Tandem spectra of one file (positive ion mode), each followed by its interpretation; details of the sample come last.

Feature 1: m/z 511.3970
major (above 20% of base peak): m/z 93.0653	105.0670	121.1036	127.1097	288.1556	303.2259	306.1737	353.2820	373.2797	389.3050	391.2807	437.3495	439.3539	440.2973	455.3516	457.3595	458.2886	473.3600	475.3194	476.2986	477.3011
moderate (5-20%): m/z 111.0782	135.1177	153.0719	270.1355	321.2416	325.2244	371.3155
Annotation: Best ion formula, uncertain: C30H55O6+. This ion alone may not settle the call. Some main peaks are unassigned, so the spectrum may be mixed. It comes off at 16.4 min.

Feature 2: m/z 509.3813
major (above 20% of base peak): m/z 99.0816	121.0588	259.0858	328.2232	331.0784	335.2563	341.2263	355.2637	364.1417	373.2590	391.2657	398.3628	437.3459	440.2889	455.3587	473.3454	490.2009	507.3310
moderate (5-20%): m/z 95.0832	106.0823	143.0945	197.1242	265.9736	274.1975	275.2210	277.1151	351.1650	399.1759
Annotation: Fragments with one fitting formula: 99.0816 C6H11O+. It comes off at 16.7 min.

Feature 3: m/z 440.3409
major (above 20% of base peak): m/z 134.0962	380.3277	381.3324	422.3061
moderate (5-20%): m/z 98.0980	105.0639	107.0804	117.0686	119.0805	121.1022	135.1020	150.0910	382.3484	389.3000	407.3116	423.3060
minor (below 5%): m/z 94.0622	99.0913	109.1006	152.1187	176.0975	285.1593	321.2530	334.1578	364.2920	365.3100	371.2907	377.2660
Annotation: Fragments with one fitting formula: 121.1022 C9H13+, 105.0639 C3H9N2O2+. It comes off at 16.7 min.

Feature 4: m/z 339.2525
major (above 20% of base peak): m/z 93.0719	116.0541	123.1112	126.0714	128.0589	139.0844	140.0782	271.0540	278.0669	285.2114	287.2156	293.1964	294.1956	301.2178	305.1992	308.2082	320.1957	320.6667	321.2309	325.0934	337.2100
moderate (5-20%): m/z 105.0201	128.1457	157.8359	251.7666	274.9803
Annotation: Neutral losses: CH5N to 308.2082, C2H7N to 294.1956. It comes off at 16.9 min.

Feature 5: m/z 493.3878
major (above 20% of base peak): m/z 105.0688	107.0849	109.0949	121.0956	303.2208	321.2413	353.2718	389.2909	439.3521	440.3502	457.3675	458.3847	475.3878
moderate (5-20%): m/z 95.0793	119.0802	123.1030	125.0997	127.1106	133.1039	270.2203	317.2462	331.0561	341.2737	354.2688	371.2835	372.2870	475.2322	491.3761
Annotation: Best ion formula, uncertain: C30H53O5+. This scan alone may not settle the call. It comes off at 16.4 min.

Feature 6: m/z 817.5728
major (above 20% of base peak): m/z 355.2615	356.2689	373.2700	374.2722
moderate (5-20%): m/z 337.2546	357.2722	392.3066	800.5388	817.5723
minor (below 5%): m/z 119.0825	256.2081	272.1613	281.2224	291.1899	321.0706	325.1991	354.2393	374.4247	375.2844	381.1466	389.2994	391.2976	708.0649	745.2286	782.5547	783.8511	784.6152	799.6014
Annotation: Best ion formula, uncertain: C48H81O10+. It comes off at 16.7 min.
Peak formulas, by exact mass: m/z 325.1991 C18H29O5+; m/z 355.2615 C24H35O2+; m/z 373.2700 C24H37O3+; m/z 375.2844 C24H39O3+; m/z 391.2976 C28H39O+; m/z 817.5723 C48H81O10+ precursor
Chance of each structure for C24H40O5 [2M+H]+: cholic acid, CC(CCC(=O)O)C1CCC2C3C(O)CC4CC(O)CCC4(C)C3CC(O)C12C: 30%; not listed: 70%

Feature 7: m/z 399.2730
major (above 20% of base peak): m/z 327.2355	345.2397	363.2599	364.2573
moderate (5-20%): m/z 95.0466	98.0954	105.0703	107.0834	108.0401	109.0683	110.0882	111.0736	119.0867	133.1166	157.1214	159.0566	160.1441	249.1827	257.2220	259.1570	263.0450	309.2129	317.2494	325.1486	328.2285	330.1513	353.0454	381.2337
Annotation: Neutral losses: 3 H2O to 345.2397. Fragments with one fitting formula: 160.1441 C7H18N3O+, 98.0954 C6H12N+. It comes off at 16.5 min.

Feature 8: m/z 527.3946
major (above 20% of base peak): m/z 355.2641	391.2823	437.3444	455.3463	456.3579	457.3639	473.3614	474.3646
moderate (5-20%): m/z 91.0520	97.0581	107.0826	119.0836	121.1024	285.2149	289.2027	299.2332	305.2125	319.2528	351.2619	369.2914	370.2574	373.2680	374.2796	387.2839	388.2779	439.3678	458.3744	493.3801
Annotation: Neutral losses: 3 H2O to 473.3614. Fragments with one fitting formula: 121.1024 C9H13+. It comes off at 16.7 min.

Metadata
Species: Bacteria (unidentified marine isolate)
MS platform: micrOTOF-Q II
Study design: Marine bacteria isolates were grown in A1 liquid medium and extracted with ethyl acetate for molecular networking. Isolates are annotated with insecticidal and cytotoxic activity and origin.
Material: bacterial culture extract
Method: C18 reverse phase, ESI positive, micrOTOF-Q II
Medium: A1 liquid medium
Insecticidal activity class: C
Extract: ethyl acetate
Study: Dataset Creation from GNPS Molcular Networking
